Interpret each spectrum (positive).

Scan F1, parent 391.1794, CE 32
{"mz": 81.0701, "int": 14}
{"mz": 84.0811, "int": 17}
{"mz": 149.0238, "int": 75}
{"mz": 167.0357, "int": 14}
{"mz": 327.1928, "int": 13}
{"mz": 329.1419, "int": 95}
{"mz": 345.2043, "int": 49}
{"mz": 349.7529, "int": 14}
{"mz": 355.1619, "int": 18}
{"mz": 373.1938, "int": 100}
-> Small ions: 84.0811 C5H10N+, 81.0701 C6H9+. Commonly read as 84.0811 (lysine or pipecolate immonium), though other structures fit. No formula scored well. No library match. The spectrum may be mixed. Retention 11.2 min.

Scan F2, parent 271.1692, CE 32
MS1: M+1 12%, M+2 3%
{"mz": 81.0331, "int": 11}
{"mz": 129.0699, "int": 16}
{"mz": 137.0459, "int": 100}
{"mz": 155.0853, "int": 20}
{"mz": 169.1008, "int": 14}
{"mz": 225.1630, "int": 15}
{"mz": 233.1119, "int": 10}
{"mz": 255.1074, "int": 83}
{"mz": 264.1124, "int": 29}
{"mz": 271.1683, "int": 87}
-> The ion is C18H23O2+. Another ion of the same compound would help confirm this. Much of the strong signal is not assigned to this ion. Retention 11.2 min.

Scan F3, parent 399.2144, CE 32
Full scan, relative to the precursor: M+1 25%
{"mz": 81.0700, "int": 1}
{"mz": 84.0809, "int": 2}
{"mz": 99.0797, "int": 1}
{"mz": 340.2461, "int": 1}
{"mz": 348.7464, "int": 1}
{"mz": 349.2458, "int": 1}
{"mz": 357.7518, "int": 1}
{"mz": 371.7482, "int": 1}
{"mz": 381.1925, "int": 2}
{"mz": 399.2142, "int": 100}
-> Small ions: 84.0809 C5H10N+, 81.0700 C6H9+. Commonly read as 84.0809 (lysine or pipecolate immonium), though other structures fit. No formula scored well. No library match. Retention 11.2 min.

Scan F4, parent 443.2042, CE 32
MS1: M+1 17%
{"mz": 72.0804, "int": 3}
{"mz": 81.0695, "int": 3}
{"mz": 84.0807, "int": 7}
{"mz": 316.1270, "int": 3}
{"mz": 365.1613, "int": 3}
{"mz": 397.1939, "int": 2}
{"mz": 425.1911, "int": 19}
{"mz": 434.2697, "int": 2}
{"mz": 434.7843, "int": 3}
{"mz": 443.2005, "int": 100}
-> Small ions: 84.0807 C5H10N+, 81.0695 C6H9+, 72.0804 C4H10N+. Commonly read as 84.0807 (lysine or pipecolate immonium), though other structures fit. No formula scored well. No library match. Retention 11.2 min.

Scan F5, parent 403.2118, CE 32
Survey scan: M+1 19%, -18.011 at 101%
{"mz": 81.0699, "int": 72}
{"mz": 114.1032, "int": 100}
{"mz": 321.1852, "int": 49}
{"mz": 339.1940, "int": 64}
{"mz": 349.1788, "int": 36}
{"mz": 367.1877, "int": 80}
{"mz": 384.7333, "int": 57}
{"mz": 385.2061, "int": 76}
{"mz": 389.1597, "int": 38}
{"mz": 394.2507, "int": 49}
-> Small ions: 81.0699 C6H9+. No formula scored well. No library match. Retention 11.2 min.

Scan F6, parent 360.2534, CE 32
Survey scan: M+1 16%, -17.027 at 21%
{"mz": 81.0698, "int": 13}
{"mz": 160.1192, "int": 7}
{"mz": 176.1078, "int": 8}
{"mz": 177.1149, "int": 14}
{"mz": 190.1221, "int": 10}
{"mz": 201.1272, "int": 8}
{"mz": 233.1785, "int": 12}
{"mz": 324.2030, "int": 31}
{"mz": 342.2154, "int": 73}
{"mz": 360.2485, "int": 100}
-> Small ions: 81.0698 C6H9+. No formula scored well. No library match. Retention 11.2 min.

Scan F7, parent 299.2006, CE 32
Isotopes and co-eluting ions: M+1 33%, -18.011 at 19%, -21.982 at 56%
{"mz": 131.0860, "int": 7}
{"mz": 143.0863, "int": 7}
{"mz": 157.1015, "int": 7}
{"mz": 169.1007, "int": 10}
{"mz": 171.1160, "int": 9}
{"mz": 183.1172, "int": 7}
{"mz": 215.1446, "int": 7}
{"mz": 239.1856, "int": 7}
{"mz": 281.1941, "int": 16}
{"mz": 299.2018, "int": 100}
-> The ion is C20H27O2+. Retention 11.2 min.
Peaks:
- m/z 131.0860 C10H11+
- m/z 143.0863 C11H11+
- m/z 157.1015 C12H13+
- m/z 169.1007 C13H13+
- m/z 183.1172 C14H15+
- m/z 299.2018 C20H27O2+ precursor

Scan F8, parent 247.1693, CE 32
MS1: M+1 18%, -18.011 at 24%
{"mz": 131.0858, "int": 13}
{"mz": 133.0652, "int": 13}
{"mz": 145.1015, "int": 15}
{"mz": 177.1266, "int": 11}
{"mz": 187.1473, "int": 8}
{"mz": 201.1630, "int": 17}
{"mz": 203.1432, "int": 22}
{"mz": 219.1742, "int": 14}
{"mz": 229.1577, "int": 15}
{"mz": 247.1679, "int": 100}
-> Neutral losses: CO to 219.1742, CH2O2 to 201.1630, C2H4O2 to 187.1473. Small ions: 145.1015 C11H13+, 131.0858 C10H11+. No formula scored well. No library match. Retention 11.3 min.

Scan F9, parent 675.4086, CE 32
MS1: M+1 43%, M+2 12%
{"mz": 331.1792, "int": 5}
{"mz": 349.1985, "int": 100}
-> Ion formula probably C36H60NaO10+. Retention 11.3 min.
Peaks:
- m/z 349.1985 C18H30NaO5+

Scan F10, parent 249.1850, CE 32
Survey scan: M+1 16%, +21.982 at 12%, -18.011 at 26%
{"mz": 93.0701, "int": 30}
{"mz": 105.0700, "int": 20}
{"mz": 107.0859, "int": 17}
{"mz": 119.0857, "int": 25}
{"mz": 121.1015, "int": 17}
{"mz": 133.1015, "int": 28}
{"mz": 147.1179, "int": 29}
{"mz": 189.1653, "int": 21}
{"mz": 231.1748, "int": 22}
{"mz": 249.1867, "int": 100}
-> Neutral losses: H2O to 231.1748. Small ions: 133.1015 C10H13+, 121.1015 C9H13+, 119.0857 C9H11+, 107.0859 C8H11+, 105.0700 C8H9+, 93.0701 C7H9+. No formula scored well. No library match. Retention 11.3 min.

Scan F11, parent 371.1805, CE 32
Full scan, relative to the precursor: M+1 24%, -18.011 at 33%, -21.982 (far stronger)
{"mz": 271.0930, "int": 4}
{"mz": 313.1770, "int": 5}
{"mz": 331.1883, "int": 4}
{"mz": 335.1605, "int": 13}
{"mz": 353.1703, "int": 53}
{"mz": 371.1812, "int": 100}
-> Neutral losses: H2O to 353.1703, 2 H2O to 335.1605. No formula scored well. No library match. Retention 11.3 min.

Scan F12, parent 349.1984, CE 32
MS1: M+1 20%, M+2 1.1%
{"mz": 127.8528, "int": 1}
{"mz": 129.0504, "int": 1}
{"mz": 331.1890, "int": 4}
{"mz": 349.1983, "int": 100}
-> Ion formula probably C18H30NaO5+. Retention 11.3 min.
Peaks:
- m/z 331.1890 C18H28NaO4+ loss of H2O
- m/z 349.1983 C18H30NaO5+ precursor

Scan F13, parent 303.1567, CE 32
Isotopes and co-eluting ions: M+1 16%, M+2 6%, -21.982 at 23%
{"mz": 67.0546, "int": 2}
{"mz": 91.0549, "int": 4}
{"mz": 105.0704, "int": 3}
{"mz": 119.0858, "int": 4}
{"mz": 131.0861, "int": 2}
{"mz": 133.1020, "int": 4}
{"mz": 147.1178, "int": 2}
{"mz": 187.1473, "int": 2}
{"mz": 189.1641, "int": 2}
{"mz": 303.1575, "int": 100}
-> Ion formula probably C16H24NaO4+. Retention 11.3 min.
Peaks:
- m/z 67.0546 C5H7+
- m/z 91.0549 C7H7+
- m/z 105.0704 C8H9+
- m/z 119.0858 C9H11+
- m/z 131.0861 C10H11+
- m/z 133.1020 C10H13+
- m/z 147.1178 C11H15+
- m/z 189.1641 C14H21+
- m/z 303.1575 C16H24NaO4+ precursor

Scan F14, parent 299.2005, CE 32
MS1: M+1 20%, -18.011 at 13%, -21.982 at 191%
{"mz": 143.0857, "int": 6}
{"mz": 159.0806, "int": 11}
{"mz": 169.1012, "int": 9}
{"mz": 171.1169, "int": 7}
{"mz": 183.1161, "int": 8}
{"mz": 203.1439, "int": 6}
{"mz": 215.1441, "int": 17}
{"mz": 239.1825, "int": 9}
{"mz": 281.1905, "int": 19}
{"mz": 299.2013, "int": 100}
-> [M+H-H2O]+ of C20H28O3; best candidate, uncertain: 15-deoxy-PGJ2, CCCCCC=CC=C1C(=O)C=CC1CC=CCCCC(=O)O. Retention 11.3 min.
Ranked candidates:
- 15-deoxy-PGJ2, CCCCCC=CC=C1C(=O)C=CC1CC=CCCCC(=O)O as [M+H-H2O]+ (0.56)
- Prostaglandin J2, CCCCCC(O)C=CC1C(=O)C=CC1CC=CCCCC(=O)O as [M+H-2H2O]+ (0.17)
- CCCCCC=CC=C1C(=O)CC(O)C1CC=CCCCC(=O)O as [M+H-2H2O]+ (0.07)
- 15-deoxy-Delta(12,14)-prostaglandin A2, CCCCCC=CC=C1C=CC(=O)C1CC=CCCCC(=O)O as [M+H-H2O]+ (0.05)
- none of these (0.15)
Peaks:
- m/z 143.0857 C11H11+
- m/z 159.0806 C11H11O+
- m/z 169.1012 C13H13+
- m/z 171.1169 C13H15+
- m/z 183.1161 C14H15+
- m/z 203.1439 C14H19O+ loss of C6H8O
- m/z 215.1441 C15H19O+ loss of C5H8O
- m/z 281.1905 C20H25O+ loss of H2O
- m/z 299.2013 C20H27O2+ precursor

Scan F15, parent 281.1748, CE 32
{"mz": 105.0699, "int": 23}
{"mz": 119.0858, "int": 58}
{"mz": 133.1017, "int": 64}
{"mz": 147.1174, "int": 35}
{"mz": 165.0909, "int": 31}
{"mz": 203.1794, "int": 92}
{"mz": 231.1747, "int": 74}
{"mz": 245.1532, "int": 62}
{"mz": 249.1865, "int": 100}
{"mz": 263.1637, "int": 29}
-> Ion C16H25O4+, likely [M+H]+ of C16H24O4; structure open. The spectrum may be mixed. Retention 11.3 min.
Peaks:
- m/z 105.0699 C8H9+
- m/z 119.0858 C9H11+
- m/z 133.1017 C10H13+
- m/z 147.1174 C11H15+
- m/z 165.0909 C10H13O2+
- m/z 203.1794 C15H23+ loss of CH2O4
- m/z 245.1532 C16H21O2+ loss of 2 H2O
- m/z 263.1637 C16H23O3+ loss of H2O

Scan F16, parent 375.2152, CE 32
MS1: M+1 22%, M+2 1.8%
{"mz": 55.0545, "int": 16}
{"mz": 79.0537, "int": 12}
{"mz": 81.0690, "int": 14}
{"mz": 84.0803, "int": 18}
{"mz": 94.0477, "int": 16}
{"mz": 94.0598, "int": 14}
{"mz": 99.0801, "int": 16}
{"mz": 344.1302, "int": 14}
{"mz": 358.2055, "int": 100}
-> Small ions: 84.0803 C5H10N+, 55.0545 C4H7+. Commonly read as 84.0803 (lysine or pipecolate immonium), though other structures fit. No formula scored well. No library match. Retention 11.3 min.

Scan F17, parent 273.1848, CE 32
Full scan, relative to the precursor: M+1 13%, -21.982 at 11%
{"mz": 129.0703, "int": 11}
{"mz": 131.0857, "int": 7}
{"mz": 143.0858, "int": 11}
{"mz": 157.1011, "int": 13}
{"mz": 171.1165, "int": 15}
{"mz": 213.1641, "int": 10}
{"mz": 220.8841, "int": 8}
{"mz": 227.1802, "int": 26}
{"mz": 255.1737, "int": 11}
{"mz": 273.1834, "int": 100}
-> Neutral losses: H2O to 255.1737, CH2O2 to 227.1802, C2H4O2 to 213.1641. Candidate ion formulas, none certain: C18H25O2+, score 0.95. Assuming C18H25O2+: main product ions: 255.1737 C18H23O+, 227.1802 C17H23+, 213.1641 C16H21+, 171.1165 C13H15+, 157.1011 C12H13+, 143.0858 C11H11+, 131.0857 C10H11+, 129.0703 C10H9+. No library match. Retention 11.3 min.

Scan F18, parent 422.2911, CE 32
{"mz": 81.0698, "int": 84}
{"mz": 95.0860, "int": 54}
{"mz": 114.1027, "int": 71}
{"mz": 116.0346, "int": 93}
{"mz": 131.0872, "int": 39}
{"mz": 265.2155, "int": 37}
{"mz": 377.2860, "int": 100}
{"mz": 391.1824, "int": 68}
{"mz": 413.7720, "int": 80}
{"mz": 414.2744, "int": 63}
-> The ion is C24H40NO5+. This scan alone may not settle the call. The spectrum may be mixed. Retention 11.3 min.

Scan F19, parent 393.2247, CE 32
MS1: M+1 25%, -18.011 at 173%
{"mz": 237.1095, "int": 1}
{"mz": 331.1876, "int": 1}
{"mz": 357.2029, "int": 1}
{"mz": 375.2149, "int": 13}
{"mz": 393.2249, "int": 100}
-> Ion C20H34NaO6+, likely [M+Na]+ of C20H34O6; structure open. Retention 11.3 min.
Ranked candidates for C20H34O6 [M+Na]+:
- 6-keto-PGF1a, CCCCCC(O)C=CC1C(O)CC(O)C1CC(=O)CCCCC(=O)O (0.33)
- CC1(O)CC23CC1CCC2C(C)(O)C1CC(O)C(C)(C)C1(O)C(O)C3O (0.08)
- grayanotoxin III, CC1(O)CC23CC(O)C4(O)C(CC(O)C4(C)C)C(C)(O)C2CCC1C3O (0.06)
- none of these (0.53)
Peaks:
- m/z 237.1095 C11H18NaO4+
- m/z 331.1876 C18H28NaO4+ loss of C2H6O2
- m/z 375.2149 C20H32NaO5+ loss of H2O
- m/z 393.2249 C20H34NaO6+ precursor

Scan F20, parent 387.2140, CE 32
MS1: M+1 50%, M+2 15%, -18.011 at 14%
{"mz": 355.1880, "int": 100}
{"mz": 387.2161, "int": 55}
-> Ion formula probably C21H32NaO5+. This scan alone may not settle the call. Retention 11.3 min.
Peaks:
- m/z 355.1880 C20H28NaO4+ loss of CH4O
- m/z 387.2161 C21H32NaO5+ precursor

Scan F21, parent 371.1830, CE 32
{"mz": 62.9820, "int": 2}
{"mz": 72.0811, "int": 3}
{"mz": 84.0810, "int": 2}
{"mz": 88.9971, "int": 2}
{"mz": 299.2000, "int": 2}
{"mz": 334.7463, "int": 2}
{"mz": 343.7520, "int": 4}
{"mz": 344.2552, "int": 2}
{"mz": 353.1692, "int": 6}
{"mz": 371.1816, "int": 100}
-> Small ions: 84.0810 C5H10N+, 72.0811 C4H10N+. Commonly read as 84.0810 (lysine or pipecolate immonium), though other structures fit. No formula scored well. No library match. The spectrum may be mixed. Retention 11.3 min.

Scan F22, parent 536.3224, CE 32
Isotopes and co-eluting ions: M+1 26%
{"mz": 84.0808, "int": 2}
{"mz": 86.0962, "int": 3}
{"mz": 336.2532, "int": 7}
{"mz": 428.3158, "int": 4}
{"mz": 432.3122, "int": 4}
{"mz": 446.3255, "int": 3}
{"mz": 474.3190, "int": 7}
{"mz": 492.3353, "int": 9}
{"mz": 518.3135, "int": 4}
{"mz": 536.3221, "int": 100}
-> Neutral losses: H2O to 518.3135. Small ions: 86.0962 C5H12N+, 84.0808 C5H10N+. Commonly read as 86.0962 (leucine or isoleucine immonium), 84.0808 (lysine or pipecolate immonium), though other structures fit. No formula scored well. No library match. Retention 11.3 min.

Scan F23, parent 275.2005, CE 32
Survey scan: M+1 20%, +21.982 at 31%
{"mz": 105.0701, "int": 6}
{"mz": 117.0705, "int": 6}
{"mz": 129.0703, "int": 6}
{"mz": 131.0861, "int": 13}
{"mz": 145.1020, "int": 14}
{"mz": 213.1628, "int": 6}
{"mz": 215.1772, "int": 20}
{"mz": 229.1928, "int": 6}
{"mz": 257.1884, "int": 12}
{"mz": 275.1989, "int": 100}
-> Small ions: 131.0861 C10H11+, 129.0703 C10H9+, 117.0705 C9H9+, 105.0701 C8H9+. No formula scored well. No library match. Retention 11.4 min.

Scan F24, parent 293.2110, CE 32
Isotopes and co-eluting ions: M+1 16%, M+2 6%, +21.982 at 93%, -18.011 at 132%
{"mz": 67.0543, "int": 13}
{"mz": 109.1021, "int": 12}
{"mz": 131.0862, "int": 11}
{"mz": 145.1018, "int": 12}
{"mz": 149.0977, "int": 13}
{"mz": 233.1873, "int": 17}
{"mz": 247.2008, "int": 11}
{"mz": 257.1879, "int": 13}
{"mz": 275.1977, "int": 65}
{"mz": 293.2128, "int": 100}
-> The ion is C18H29O3+. Retention 11.4 min.

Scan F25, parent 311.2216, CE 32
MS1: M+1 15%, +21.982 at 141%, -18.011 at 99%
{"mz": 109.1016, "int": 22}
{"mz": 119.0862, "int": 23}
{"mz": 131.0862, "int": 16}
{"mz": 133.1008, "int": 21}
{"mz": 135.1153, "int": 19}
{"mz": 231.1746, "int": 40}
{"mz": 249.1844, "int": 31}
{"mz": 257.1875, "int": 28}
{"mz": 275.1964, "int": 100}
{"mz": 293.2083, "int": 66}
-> The ion is C18H31O4+. Retention 11.4 min.

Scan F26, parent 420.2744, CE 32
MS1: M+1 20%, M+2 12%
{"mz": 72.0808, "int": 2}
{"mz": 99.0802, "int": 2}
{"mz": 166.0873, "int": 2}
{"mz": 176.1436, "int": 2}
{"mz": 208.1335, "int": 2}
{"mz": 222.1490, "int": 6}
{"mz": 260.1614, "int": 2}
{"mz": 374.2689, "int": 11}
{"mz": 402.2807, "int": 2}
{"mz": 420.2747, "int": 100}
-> Ion C24H38NO5+, likely [M+H]+ of C24H37NO5; structure open. Retention 11.4 min.
Peaks:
- m/z 72.0808 C4H10N+
- m/z 99.0802 C6H11O+
- m/z 166.0873 C9H12NO2+
- m/z 176.1436 C12H18N+
- m/z 208.1335 C12H18NO2+
- m/z 222.1490 C13H20NO2+
- m/z 374.2689 C23H36NO3+ loss of CH2O2
- m/z 420.2747 C24H38NO5+ precursor

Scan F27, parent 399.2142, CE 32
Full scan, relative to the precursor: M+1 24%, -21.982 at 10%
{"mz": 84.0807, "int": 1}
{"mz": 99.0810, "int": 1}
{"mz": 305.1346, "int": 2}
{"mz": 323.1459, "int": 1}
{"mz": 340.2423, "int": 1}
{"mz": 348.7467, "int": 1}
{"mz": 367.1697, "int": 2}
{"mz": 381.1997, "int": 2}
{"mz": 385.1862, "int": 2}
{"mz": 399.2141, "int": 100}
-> Small ions: 99.0810 C6H11O+, 84.0807 C5H10N+. Commonly read as 84.0807 (lysine or pipecolate immonium), though other structures fit. No formula scored well. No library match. Retention 11.4 min.

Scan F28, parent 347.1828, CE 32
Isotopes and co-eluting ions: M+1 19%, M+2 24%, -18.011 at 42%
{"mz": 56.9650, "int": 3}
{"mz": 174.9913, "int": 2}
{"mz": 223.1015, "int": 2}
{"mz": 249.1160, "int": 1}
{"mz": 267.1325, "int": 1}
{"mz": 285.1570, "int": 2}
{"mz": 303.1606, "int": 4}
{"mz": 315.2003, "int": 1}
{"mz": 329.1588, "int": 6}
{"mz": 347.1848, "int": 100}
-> No formula scored well. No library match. Retention 11.4 min.

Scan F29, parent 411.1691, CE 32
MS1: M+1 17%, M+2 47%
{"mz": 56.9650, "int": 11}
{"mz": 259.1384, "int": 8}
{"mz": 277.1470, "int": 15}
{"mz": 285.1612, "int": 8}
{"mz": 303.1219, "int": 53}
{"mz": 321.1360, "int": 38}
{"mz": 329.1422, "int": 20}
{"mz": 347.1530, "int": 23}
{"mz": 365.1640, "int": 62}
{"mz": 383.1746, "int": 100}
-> Neutral losses: CO to 383.1746, CH2O2 to 365.1640, CH2O2 + H2O to 347.1530. No formula scored well. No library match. Retention 11.4 min.

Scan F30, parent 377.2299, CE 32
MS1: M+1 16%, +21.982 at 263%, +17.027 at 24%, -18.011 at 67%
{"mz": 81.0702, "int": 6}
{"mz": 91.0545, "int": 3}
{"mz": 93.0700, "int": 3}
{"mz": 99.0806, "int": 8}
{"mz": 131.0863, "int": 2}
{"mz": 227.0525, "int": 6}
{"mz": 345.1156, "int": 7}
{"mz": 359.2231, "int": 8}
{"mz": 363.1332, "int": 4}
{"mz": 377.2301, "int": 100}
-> Ion formula probably C20H34NaO5+. Retention 11.4 min.

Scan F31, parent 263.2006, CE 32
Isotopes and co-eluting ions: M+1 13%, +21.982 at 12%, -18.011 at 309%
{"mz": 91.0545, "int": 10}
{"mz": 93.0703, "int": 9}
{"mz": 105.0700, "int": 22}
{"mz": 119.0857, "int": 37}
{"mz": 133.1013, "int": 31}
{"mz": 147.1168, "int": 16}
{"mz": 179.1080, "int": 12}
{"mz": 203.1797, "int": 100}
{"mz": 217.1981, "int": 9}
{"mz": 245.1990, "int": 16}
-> Neutral losses: C2H4O2 to 203.1797. Candidate ion formulas, none certain: C17H27O2+, score 0.89. Assuming C17H27O2+: fragment formulas: 203.1797 C15H23+, 147.1168 C11H15+, 133.1013 C10H13+, 119.0857 C9H11+, 105.0700 C8H9+, 93.0703 C7H9+, 91.0545 C7H7+. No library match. Retention 11.4 min.

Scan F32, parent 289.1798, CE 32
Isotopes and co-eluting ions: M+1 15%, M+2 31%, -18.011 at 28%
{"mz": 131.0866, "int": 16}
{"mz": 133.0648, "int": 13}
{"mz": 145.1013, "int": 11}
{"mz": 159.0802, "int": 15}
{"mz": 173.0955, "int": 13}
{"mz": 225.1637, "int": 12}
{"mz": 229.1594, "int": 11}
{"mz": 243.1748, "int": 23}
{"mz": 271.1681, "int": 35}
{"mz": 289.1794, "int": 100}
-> The ion is C18H25O3+. Retention 11.4 min.
Peaks:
- m/z 131.0866 C10H11+
- m/z 133.0648 C9H9O+
- m/z 145.1013 C11H13+
- m/z 159.0802 C11H11O+
- m/z 173.0955 C12H13O+
- m/z 225.1637 C17H21+ loss of CH2O2 + H2O
- m/z 229.1594 C16H21O+ loss of C2H4O2
- m/z 243.1748 C17H23O+ loss of CH2O2
- m/z 289.1794 C18H25O3+ precursor

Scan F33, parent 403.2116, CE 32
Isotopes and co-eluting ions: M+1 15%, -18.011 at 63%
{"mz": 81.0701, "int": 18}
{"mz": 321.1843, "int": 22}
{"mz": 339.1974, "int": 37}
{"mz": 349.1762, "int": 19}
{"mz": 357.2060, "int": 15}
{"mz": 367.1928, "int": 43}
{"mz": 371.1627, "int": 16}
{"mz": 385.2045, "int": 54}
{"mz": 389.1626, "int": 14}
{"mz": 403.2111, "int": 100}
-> The ion is C23H31O6+. Retention 11.4 min.

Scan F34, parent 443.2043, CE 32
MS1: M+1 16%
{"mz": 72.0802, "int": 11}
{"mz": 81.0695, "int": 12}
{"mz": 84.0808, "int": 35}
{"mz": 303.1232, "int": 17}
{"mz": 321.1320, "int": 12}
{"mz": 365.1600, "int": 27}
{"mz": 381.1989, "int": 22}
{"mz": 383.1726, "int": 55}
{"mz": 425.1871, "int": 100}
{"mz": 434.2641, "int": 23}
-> Small ions: 84.0808 C5H10N+, 81.0695 C6H9+. Commonly read as 84.0808 (lysine or pipecolate immonium), though other structures fit. No formula scored well. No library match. Retention 11.4 min.

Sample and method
Organism: Homo sapiens
Instrument: Thermo Q Exactive HF-X Orbitrap
Preparation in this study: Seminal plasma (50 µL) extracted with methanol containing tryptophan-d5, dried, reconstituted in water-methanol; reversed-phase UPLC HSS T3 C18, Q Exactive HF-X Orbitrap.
Study design: Pilot study testing the feasibility of untargeted metabolomics on human seminal plasma from a cohort on environmental effects on sperm and development. Samples are grouped by semen quality and live birth outcome, alongside NIST plasma reference material and pooled QC samples.
Clinical group: low semen quality
Birth outcome: Live birth
Material: seminal plasma
Run details: seminal quality: LSQ
Study: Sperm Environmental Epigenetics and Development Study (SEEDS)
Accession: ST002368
